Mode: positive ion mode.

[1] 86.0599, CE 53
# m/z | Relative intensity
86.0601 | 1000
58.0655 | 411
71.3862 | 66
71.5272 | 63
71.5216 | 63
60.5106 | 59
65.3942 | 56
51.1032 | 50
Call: C4H8NO+; most likely C4H7NO as [M+H]+. No structure assigned. A better scan would help confirm this. tR 1752 s.
Peak assignments: 58.0655: C3H8N+ loss of CO; 86.0601: precursor

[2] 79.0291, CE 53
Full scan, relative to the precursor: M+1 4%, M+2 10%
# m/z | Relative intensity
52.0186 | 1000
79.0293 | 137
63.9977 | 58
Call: C4H3N2+; most likely C4H2N2 as [M+H]+. No structure assigned. tR 1752 s.
Structure candidates for C4H2N2 [M+H]+, most likely first: fumaronitrile, N#CC=CC#N: 37%; not listed: 63%
Peak assignments: 52.0186: C3H2N+ loss of HCN; 79.0293: precursor

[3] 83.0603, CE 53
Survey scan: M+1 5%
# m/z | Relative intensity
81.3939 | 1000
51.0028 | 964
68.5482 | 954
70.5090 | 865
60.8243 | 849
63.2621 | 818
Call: The ion is C4H7N2+. A better scan would help confirm this. Some main peaks are unassigned, so the spectrum may be mixed. tR 1764 s.

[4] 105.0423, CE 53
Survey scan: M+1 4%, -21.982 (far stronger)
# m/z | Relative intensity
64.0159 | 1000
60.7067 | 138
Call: The ion is C4H6N2Na+. Another ion of the same compound would help confirm this. tR 1764 s.
Peak assignments: 64.0159: C2H3NNa+ loss of C2H3N

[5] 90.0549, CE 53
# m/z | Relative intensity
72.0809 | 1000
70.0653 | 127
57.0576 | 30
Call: The ion is C3H8NO2+. Some main peaks are unassigned, so the spectrum may be mixed. The spectrum may be mixed. tR 1764 s.

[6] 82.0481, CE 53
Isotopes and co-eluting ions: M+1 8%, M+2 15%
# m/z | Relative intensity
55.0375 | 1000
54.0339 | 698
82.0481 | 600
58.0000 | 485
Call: The ion is C4H5N2+. What was isolated is the M+1 isotope of that ion. tR 1761 s.

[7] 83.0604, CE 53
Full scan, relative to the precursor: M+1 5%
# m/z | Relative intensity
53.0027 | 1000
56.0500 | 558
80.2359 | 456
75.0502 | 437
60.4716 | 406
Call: Ion formula probably C4H7N2+. Some main peaks are unassigned, so the spectrum may be mixed. tR 1754 s.

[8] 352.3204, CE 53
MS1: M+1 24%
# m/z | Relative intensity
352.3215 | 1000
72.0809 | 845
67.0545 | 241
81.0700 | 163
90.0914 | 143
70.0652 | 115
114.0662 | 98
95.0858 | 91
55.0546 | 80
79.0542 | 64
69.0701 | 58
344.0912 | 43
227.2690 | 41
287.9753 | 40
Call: Tentatively 2-(dimethylamino)ethyl (9Z,12Z)-octadeca-9,12-dienoate, CCCCCC=CCC=CCCCCCCCC(=O)OCCN(C)C or a related isomer (C22H41NO2, [M+H]+). Class: Fatty Acyls. tR 1755 s.
Structure candidates for C22H41NO2 [M+H]+, most likely first: 2-(dimethylamino)ethyl (9Z,12Z)-octadeca-9,12-dienoate, CCCCCC=CCC=CCCCCCCCC(=O)OCCN(C)C: 55%; N-(1-hydroxybutan-2-yl)octadeca-9,12-dienamide, CCCCCC=CCC=CCCCCCCCC(=O)NC(CC)CO: 5%; not listed: 40%
Peak assignments: 55.0546: C4H7+; 67.0545: C5H7+; 69.0701: C5H9+; 70.0652: C4H8N+; 72.0809: C4H10N+; 79.0542: C6H7+; 81.0700: C6H9+; 90.0914: C4H12NO+; 95.0858: C7H11+; 352.3215: precursor

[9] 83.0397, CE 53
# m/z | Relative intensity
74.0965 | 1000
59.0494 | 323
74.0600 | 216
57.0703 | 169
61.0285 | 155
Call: No formula scored well. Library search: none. The spectrum may be mixed. tR 1765 s.

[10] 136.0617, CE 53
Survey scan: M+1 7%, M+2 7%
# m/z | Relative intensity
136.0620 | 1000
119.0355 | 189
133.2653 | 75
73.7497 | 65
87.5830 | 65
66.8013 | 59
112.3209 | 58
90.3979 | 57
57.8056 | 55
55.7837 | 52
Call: The ion is C5H6N5+. A better scan would help confirm this. tR 1761 s.

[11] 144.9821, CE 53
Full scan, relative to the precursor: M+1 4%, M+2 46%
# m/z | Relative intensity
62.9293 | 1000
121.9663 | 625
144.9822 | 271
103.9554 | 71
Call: Reads as inorganic or metal-containing ion. tR 1764 s.

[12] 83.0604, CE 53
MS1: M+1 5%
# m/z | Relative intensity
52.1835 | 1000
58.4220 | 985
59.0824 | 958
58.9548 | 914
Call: The ion is C4H7N2+. A better scan would help confirm this. Some main peaks are unassigned, so the spectrum may be mixed. tR 1752 s.

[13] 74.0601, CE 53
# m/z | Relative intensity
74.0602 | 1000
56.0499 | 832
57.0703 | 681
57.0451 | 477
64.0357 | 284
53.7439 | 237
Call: C3H8NO+; most likely C3H7NO as [M+H]+. No structure assigned. The spectrum may be mixed. tR 1752 s.

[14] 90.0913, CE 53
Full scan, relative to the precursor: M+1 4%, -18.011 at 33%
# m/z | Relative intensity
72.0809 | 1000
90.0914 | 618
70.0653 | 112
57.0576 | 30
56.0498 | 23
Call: Likely Dimethylethanolamine, CN(C)CCO (C4H11NO, [M+H]+). tR 1754 s.
Structure candidates for C4H11NO [M+H]+, most likely first: Dimethylethanolamine, CN(C)CCO: 77%; not listed: 23%
Peak assignments: 72.0809: C4H10N+ loss of H2O; 90.0914: precursor

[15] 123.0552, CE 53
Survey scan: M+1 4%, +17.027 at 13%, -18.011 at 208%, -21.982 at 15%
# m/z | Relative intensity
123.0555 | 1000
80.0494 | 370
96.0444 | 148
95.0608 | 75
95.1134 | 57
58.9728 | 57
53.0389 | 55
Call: Likely Nicotinamide, NC(=O)c1cccnc1 (C6H6N2O, [M+H]+). tR 1755 s.
Structure candidates for C6H6N2O [M+H]+, most likely first: Nicotinamide, NC(=O)c1cccnc1: 87%; Isonicotinamide, NC(=O)c1ccncc1: 4%; not listed: 9%
Peak assignments: 53.0389: C4H5+ loss of C2H2N2O; 80.0494: C5H6N+ loss of HNCO; 95.0608: C5H7N2+ loss of CO; 96.0444: C5H6NO+ loss of HCN; 123.0555: precursor

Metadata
MS platform: Thermo Q Exactive Orbitrap
Run type: pooled QC
Sample metadata: sample source: Quality Control; material: Duodenum; chromatography: HILIC; Merck SeQuant ZIC-HILIC (150 x 2.1 mm, 5 µm); treatment group: Quality Control
Title: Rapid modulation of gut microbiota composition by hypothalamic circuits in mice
